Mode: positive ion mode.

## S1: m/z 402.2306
strong (>30%): 122.0272 [C3H8NO2S+] 126.0220 [C2H8NO3S+] 164.0377 [C5H10NO3S+] 223.1691 [C14H23O2+] 277.2163 [C18H29O2+]
medium (5-30%): 67.0545 [C5H7+] 69.0701 [C5H9+] 76.0217 [C2H6NS+] 81.0699 [C6H9+] 90.9766 93.0699 [C7H9+] 95.0853 [C7H11+] 97.0650 [C6H9O+] 105.0700 [C8H9+] 107.0855 [C8H11+] 109.1012 [C8H13+] 111.0801 [C7H11O+] 117.0697 [C9H9+] 118.0322 [C4H8NOS+] 121.1013 [C9H13+] 122.9395 130.0502 [C5H8NO3+] 135.1171 [C10H15+] 146.0273 [C5H8NO2S+] 147.1165 [C11H15+] 241.1794 [C14H25O3+] 249.2200 402.2316 [C20H36NO5S+ precursor]
Call: Ion formula probably C20H36NO5S+. RT 279 s.

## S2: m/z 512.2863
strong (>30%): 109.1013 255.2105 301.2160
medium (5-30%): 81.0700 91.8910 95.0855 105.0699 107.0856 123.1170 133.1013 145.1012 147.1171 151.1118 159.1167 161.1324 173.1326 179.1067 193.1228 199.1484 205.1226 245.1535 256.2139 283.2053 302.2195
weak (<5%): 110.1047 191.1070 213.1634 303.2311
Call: Small ions: 173.1326 C13H17+, 161.1324 C12H17+, 159.1167 C12H15+, 151.1118 C10H15O+, 147.1171 C11H15+, 145.1012 C11H13+, 133.1013 C10H13+, 123.1170 C9H15+, 109.1013 C8H13+, 107.0856 C8H11+, 105.0699 C8H9+, 95.0855 C7H11+, 81.0700 C6H9+. Formula: undetermined. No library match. RT 284 s.

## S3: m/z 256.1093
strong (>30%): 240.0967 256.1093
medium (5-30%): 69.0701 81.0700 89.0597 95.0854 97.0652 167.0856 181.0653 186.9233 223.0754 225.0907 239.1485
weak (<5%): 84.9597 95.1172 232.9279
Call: Small ions: 97.0652 C6H9O+, 95.0854 C7H11+, 89.0597 C4H9O2+, 81.0700 C6H9+, 69.0701 C5H9+. Formula: undetermined. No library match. RT 286 s.

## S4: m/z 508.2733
strong (>30%): 126.0221 [C2H8NO3S+] 151.0754 [C9H11O2+]
medium (5-30%): 81.0700 [C6H9+] 90.9765 95.0855 [C7H11+] 104.1069 [C5H14NO+] 107.0855 [C8H11+] 108.0478 [C3H10NOS+] 121.1013 [C9H13+] 123.1169 [C9H15+] 135.1170 [C10H15+] 152.0788 159.1166 [C12H15+] 177.1276 [C12H17O+] 191.1068 [C12H15O2+] 197.0812 [C10H13O4+] 222.0792 [C8H16NO4S+] 234.0797 [C9H16NO4S+] 245.1900 [C17H25O+] 290.1417 [C13H24NO4S+] 358.2048 [C18H32NO4S+] 444.2747 [C26H38NO5+ loss of CH4OS]
weak (<5%): 205.1220 [C13H17O2+]
Call: Ion C27H42NO6S+, likely [M+H]+ of C27H41NO6S; structure open. Likely class: Prenol lipids. RT 288 s.
Chance of each structure for C27H41NO6S [M+H]+: CC(=CCCC1(C)CCc2cc(O)c(C)c(C)c2O1)CCC=C(C)CCC(=O)NCCS(=O)(=O)O (in silico) (0.21); something else (0.79)

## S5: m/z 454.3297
strong (>30%): 104.1070 [C5H14NO+]
medium (5-30%): 86.0964 [C5H12N+] 91.8917 115.8419 121.9036 125.0000 [C2H6O4P+] 143.9782 184.0736 [C5H15NO4P+] 208.0014 298.1122 312.2623 313.6620 315.2313 331.8968 399.4341
weak (<5%): 80.0545
Call: Likely the lipid LPC O-14:0 (C22H48NO6P, [M+H]+). RT 295 s.

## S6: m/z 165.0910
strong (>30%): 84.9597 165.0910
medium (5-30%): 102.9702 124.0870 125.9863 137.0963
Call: Ion formula probably C10H13O2+. The call may need more than this one scan. Much of the strong signal is not assigned to this ion. RT 296 s.

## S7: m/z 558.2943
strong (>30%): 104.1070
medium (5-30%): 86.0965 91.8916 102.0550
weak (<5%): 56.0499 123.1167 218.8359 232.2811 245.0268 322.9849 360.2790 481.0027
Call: Formula candidates: C24H48NO11S+ (score 0.58, explains 51%). Under C24H48NO11S+: fragment formulas: 245.0268 C13H9O3S+, 123.1167 C9H15+. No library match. RT 307 s.

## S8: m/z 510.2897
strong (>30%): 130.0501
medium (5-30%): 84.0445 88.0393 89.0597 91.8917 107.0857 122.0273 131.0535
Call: Small ions: 130.0501 C5H8NO3+, 107.0857 C8H11+, 89.0597 C4H9O2+, 88.0393 C3H6NO2+, 84.0445 C4H6NO+. Formula: undetermined. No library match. RT 308 s.

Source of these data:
Sample origin: Mus sp.
Mass spectrometer: Q Exactive
Material: large intestine lumen contents
Data set: Mice GI lumen contents
Repository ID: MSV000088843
